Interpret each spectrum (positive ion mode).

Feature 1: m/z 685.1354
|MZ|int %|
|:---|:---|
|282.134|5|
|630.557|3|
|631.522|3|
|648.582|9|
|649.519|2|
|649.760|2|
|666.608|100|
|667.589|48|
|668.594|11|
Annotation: Likely inorganic or metal-containing ion. Estimated probability 0.65. RT = 12.8 min

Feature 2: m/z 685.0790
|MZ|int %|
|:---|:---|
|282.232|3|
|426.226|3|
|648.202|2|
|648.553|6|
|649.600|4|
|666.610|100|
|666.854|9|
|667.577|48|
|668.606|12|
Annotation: Likely inorganic or metal-containing ion. Estimated probability 0.80. RT = 12.5 min

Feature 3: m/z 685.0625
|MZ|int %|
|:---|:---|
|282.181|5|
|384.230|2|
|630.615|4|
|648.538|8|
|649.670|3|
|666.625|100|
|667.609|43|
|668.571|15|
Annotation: Likely inorganic or metal-containing ion. Estimated probability 0.65. RT = 12.0 min

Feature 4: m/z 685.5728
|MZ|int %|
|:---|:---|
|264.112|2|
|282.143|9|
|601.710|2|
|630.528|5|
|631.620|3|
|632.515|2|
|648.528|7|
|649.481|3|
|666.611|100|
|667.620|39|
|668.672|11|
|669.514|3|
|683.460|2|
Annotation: Likely inorganic or metal-containing ion. Estimated probability 0.65. RT = 13.6 min

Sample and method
Source: Fungi
Mass spectrometer: amaZon X
Preparation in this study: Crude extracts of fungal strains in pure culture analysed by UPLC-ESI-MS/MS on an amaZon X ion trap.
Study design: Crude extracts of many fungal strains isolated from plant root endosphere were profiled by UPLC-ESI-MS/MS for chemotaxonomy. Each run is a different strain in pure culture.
Setting: root endosphere isolate
Method: UPLC-ESI-MS/MS, amaZon X
Material: crude extract of pure fungal culture
Data set: Metabolomics-based chemotaxonomy of root endophytic fungi - UPLC-ESI-MS/MS dataset
Accession: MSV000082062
